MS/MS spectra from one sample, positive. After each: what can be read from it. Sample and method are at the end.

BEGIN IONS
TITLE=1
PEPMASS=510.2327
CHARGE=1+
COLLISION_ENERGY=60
85.0283 999 C4H5O2+
71.0491 990 C4H7O+
131.0491 553 C9H7O+
103.0541 401 C8H7+
163.0750 366 C10H11O2+
121.1008 243 C9H13+
91.0540 242 C7H7+
147.0439 228 C9H7O2+
129.0547 219 C6H9O3+
137.0599 209 C8H9O2+
93.0698 194 C7H9+
79.0542 174 C6H7+
57.0336 154 C3H5O+
105.0699 122 C8H9+
193.0862 107 C11H13O3+
114.0913 102
95.0491 101 C6H7O+
69.0334 85 C4H5O+
105.0448 77
149.0601 75 C9H9O2+
81.0698 72 C6H9+
83.0491 71 C5H7O+
END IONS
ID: [M+NH4]+ of C25H32O10; a weak lead is COc1cc(C2Oc3cc(CCCO)ccc3OC2COC2OC(C)C(O)C(O)C2O)ccc1O or something close to it. RT 6.9 min.
Chance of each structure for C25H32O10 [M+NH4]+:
Massonianoside B, COc1cc(C2Oc3c(O)cc(CCCO)cc3C2CO)ccc1OC1OC(C)C(O)C(O)C1O: 21%
COc1cc(C2Oc3cc(CCCO)ccc3OC2COC2OC(C)C(O)C(O)C2O)ccc1O: 6%
COc1cc(C2Oc3ccc(CCCOC4OC(C)C(O)C(O)C4O)cc3OC2CO)ccc1O: 4%
COc1cc(C2Oc3cc(CCCOC4OC(C)C(O)C(O)C4O)ccc3OC2CO)ccc1O: 4%
other: 65%

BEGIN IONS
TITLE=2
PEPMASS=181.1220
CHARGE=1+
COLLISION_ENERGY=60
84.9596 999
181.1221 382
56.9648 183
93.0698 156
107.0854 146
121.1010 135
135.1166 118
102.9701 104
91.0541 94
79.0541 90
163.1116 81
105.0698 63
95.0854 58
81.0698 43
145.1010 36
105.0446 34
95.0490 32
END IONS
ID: [M+H]+ of C11H16O2; best candidate, uncertain: Dihydroactinidiolide, CC1(C)CCCC2(C)OC(=O)C=C12. Some main peaks are unassigned, so the spectrum may be mixed. RT 6.9 min.

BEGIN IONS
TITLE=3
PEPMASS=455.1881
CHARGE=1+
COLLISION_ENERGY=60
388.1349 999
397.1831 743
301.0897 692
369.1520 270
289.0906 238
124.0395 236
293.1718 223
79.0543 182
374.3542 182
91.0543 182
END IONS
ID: Small ions: 124.0395 C6H6NO2+, 91.0543 C7H7+, 79.0543 C6H7+. Often a marker: 91.0543 (benzyl or tropylium); isomers are possible. No confident formula. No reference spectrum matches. RT 6.9 min.

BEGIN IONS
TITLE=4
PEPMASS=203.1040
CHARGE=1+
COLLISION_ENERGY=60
203.1042 999 C11H16NaO2+ precursor
105.0698 158 C8H9+ (loss of C3H7NaO2)
147.1168 149
119.0856 98 C9H11+ (loss of C2H5NaO2)
91.0543 91 C7H7+
95.0853 69 C7H11+
133.1013 66 C10H13+ (loss of CH3NaO2)
84.9596 63
81.0698 59 C6H9+
67.0542 52 C5H7+
79.0542 42 C6H7+
109.1010 36 C8H13+ (loss of C3H3NaO2)
117.0698 34 C9H9+ (loss of C2H7NaO2)
55.0543 32 C4H7+
103.0539 31 C8H7+
156.9744 31
93.0699 29 C7H9+
128.0614 27
69.0701 26 C5H9+
161.1320 24
53.9391 24
95.0492 23 C6H7O+
END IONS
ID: [M+Na]+ of C11H16O2; best candidate, uncertain: Dihydroactinidiolide, CC1(C)CCCC2(C)OC(=O)C=C12. This ion alone may not settle the call. RT 7.0 min.

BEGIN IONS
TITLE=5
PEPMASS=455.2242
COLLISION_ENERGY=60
388.1347 999
303.1054 701 C11H20NaO8+
301.0894 679 C11H18NaO8+
397.1835 520 C18H30NaO8+ (loss of C3H6O)
369.1532 262
93.0699 229 C7H9+
105.0698 204 C8H9+
67.0543 181 C5H7+
293.1750 166 C17H25O4+
417.3386 156
328.1306 146
END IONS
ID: Best ion formula, uncertain: C21H36NaO9+. A better scan would help confirm this. The spectrum may be mixed. RT 7.0 min.

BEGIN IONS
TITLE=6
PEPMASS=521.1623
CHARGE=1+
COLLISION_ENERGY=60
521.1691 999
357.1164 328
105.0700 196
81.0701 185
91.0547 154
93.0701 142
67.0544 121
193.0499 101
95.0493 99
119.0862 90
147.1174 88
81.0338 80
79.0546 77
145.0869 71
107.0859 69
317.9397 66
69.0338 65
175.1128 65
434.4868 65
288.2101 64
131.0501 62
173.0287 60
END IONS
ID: Small ions: 107.0859 C8H11+, 105.0700 C8H9+, 95.0493 C6H7O+, 93.0701 C7H9+, 81.0701 C6H9+, 81.0338 C5H5O+, 79.0546 C6H7+, 69.0338 C4H5O+, 67.0544 C5H7+. No confident formula. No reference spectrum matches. RT 7.0 min.

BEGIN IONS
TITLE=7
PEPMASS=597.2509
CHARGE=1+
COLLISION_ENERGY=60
597.2507 999 C27H42NaO13+ precursor
471.1470 186 C19H28NaO12+
472.1491 34
429.1367 32 C17H26NaO11+
91.0543 29 C7H7+
137.0595 25 C8H9O2+
119.0490 18 C8H7O+
351.9926 14
147.0445 14 C9H7O2+
105.0701 11 C8H9+
95.0488 11 C6H7O+
148.0478 11
93.0700 9 C7H9+
END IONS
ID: Best ion formula, uncertain: C27H42NaO13+. RT 7.0 min.

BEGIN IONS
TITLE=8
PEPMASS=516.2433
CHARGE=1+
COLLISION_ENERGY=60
145.0859 999 C7H13O3+
71.0491 396 C4H7O+
127.0753 173 C7H11O2+
85.0647 88 C5H9O+
113.0595 66 C6H9O2+
131.0702 62 C6H11O3+
146.0891 60
97.0283 60 C5H5O2+
69.0335 41 C4H5O+
67.0542 39
81.0334 38
85.0284 31
END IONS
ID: C24H38NO11+; most likely C24H34O11 as [M+NH4]+. No structure assigned. This ion alone may not settle the call. RT 7.0 min.

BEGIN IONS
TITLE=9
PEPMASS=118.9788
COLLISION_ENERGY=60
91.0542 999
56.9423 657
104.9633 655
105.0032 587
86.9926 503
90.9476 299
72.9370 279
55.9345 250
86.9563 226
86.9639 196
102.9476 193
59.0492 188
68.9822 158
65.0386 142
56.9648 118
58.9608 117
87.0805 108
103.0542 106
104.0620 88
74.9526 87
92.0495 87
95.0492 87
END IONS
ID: Likely inorganic or metal-containing ion. RT 7.0 min.

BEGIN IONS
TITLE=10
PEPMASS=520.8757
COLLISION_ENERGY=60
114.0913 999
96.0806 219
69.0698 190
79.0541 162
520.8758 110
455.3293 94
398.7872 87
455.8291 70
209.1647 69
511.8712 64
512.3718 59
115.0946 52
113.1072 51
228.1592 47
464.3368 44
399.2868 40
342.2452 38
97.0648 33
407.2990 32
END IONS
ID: Likely multiply charged ion. This ion alone may not settle the call. RT 7.0 min.

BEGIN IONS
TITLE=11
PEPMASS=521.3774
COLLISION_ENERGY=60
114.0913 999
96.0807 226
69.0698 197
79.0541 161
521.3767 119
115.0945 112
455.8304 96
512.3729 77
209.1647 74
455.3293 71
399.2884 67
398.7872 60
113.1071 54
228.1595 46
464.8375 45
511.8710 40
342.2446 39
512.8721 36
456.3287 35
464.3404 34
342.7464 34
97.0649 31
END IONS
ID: Small ions: 114.0913 C6H12NO+, 113.1071 C6H13N2+, 96.0807 C6H10N+, 79.0541 C6H7+, 69.0698 C5H9+. No confident formula. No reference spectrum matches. RT 7.0 min.

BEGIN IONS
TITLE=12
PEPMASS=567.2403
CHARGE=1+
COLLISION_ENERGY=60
567.2407 999 C26H40NaO12+ precursor
441.1364 135 C18H26NaO11+
63.0271 29
63.0233 26 C5H3+
399.1251 24 C16H24NaO10+
442.1400 16
237.0734 11 C10H14NaO5+
91.0540 10 C7H7+
423.1250 8 C18H24NaO10+
227.0513 7
317.0826 6
81.0698 6 C6H9+
79.0543 5
END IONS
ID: C26H40NaO12+; most likely C26H40O12 as [M+Na]+. No structure assigned. RT 7.0 min.

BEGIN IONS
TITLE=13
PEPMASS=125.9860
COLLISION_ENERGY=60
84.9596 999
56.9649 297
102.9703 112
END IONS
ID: Probably not a sample metabolite as such: calcium adduct ion, CaC3H4NO2+. RT 7.0 min.

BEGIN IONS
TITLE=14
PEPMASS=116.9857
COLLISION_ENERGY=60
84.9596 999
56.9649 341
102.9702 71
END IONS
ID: Likely inorganic or metal-containing ion. RT 7.1 min.

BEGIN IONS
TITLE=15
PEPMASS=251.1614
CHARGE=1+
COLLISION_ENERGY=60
251.1623 999 C13H24NaO3+ precursor
91.0540 351 C7H7+
93.0699 312 C7H9+
105.0700 277 C8H9+
79.0542 272 C6H7+
59.0493 177 C3H7O+
107.0856 161 C8H11+
105.0450 150
145.1007 128 C11H13+
121.0646 126 C8H9O+
117.0699 123 C9H9+
71.0494 118 C4H7O+
95.0855 114 C7H11+
163.1115 114 C11H15O+ (loss of C2H9NaO2)
115.0541 96
99.0441 94 C5H7O2+
175.1136 94
95.0491 90 C6H7O+
81.0700 85 C6H9+
131.0856 85 C10H11+
187.1127 82
129.0697 80
END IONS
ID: Best ion formula, uncertain: C13H24NaO3+. RT 7.1 min.

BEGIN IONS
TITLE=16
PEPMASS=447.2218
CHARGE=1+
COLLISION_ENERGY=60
93.0698 999 C7H9+
121.1010 780 C9H13+
79.0542 675 C6H7+
91.0541 484 C7H7+
107.0855 336 C8H11+
105.0446 274
149.0959 216 C10H13O+
95.0490 200 C6H7O+
105.0700 151 C8H9+
69.0337 147 C4H5O+
81.0336 144 C5H5O+
85.0283 133 C4H5O2+
55.0545 106 C4H7+
81.0700 94 C6H9+
167.1063 85 C10H15O2+
127.0388 80 C6H7O3+
97.0283 79 C5H5O2+
77.0386 78 C6H5+
67.0542 77 C5H7+
71.0494 54 C4H7O+
119.0858 51 C9H11+
103.0539 48 C8H7+
END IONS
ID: C21H35O10+; most likely C21H34O10 as [M+H]+. No structure assigned. Likely class: Saccharolipids. RT 7.1 min.

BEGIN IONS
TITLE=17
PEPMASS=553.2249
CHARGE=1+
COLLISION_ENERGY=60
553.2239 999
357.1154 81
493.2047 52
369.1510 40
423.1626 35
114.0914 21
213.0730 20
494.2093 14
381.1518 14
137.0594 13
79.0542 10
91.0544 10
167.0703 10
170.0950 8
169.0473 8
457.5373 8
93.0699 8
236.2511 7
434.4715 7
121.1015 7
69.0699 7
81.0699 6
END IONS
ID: Neutral losses: C2H4O2 to 493.2047. Small ions: 167.0703 C9H11O3+, 137.0594 C8H9O2+, 121.1015 C9H13+, 114.0914 C6H12NO+, 93.0699 C7H9+, 91.0544 C7H7+, 81.0699 C6H9+, 79.0542 C6H7+, 69.0699 C5H9+. No confident formula. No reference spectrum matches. RT 7.1 min.

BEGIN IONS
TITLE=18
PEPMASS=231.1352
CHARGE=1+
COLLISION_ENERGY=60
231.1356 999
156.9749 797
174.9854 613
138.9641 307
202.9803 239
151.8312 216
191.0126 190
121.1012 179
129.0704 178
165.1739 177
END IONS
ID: Likely inorganic or metal-containing ion. A better scan would help confirm this. RT 7.1 min.

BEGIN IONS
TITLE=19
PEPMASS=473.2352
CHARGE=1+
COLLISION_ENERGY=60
473.2346 999 C21H38NaO10+ precursor
347.1313 91 C13H24NaO9+
79.0541 34 C6H7+
337.0978 18
305.1199 17 C11H22NaO8+
105.0447 16
149.0963 15 C10H13O+
121.1013 13 C9H13+
348.1401 13 C15H24O9+•
91.0541 13 C7H7+
182.0076 13
160.0341 13
69.0336 10 C4H5O+
END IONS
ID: Best ion formula, uncertain: C21H38NaO10+. This ion alone may not settle the call. RT 7.1 min.

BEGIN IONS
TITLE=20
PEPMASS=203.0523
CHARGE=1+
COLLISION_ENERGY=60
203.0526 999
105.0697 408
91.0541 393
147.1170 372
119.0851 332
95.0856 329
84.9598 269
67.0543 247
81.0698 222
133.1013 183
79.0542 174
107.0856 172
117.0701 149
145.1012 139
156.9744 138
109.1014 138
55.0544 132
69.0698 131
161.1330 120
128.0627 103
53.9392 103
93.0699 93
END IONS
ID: Likely inorganic or metal-containing ion. A better scan would help confirm this. RT 7.1 min.

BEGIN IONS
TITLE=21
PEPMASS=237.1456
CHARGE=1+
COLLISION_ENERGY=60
237.1461 999 C12H22NaO3+ precursor
91.0543 213 C7H7+
105.0699 194 C8H9+
81.0699 192 C6H9+
95.0856 190 C7H11+
107.0855 174 C8H11+
119.0857 158 C9H11+
93.0698 157 C7H9+
79.0541 146 C6H7+
67.0542 132 C5H7+
109.1011 122 C8H13+
121.1011 112 C9H13+
145.1012 85 C11H13+ (loss of CH9NaO3)
219.1752 85
159.1169 80 C12H15+ (loss of H7NaO3)
117.0697 73 C9H9+
71.0492 72 C4H7O+
133.1016 69 C10H13+
135.0808 67 C9H11O+
137.0964 64 C9H13O+
177.1284 62
55.0544 56 C4H7+
END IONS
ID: Tentatively the lipid FA 12:1;O (C12H22O3, [M+Na]+). This ion alone may not settle the call. RT 7.1 min.

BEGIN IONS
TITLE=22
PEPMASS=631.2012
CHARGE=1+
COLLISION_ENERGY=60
303.0499 999 C15H11O7+
121.1011 787 C9H13+
93.0698 498 C7H9+
79.0542 392 C6H7+
81.0698 324 C6H9+
91.0541 262 C7H7+
105.0698 231 C8H9+
105.0447 164
95.0491 146 C6H7O+
153.0182 143 C7H5O4+
304.0537 123
95.0855 108 C7H11+
69.0333 107 C4H5O+
67.0541 104 C5H7+
229.0499 101 C13H9O4+
107.0854 99 C8H11+
81.0334 99 C5H5O+
137.0234 97 C7H5O3+
125.0596 93 C7H9O2+
149.0963 87 C10H13O+
123.1166 75 C9H15+
68.9969 70 C3HO2+
END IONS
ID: [M+H]+ of C31H34O14; a weak lead is Cypellogin A, CC(C)(O)C1CC=C(C(=O)OCC2OC(Oc3c(-c4ccc(O)c(O)c4)oc4cc(O)cc(O)c4c3=O)C(O)C(O)C2O)CC1 or something close to it. Likely class: Flavonoids. RT 7.1 min.
Chance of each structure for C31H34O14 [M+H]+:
Cypellogin A, CC(C)(O)C1CC=C(C(=O)OCC2OC(Oc3c(-c4ccc(O)c(O)c4)oc4cc(O)cc(O)c4c3=O)C(O)C(O)C2O)CC1: 14%
C=CC(C)(O)CCC=C(C)C(=O)OCC1OC(Oc2c(-c3ccc(O)c(O)c3)oc3cc(O)cc(O)c3c2=O)C(O)C(O)C1O (in silico): 5%
other: 81%

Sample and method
Sample origin: Quercus ilex
Instrument: Thermo Q Exactive Orbitrap
Sample metadata: treatment: control (watered, not inoculated); time: day 12; method: positive mode; material: leaf; chromatography: Reversed phase; ACQUITY UPLC BEH C18 (100 x 2.1mm,1.7um)
Dataset: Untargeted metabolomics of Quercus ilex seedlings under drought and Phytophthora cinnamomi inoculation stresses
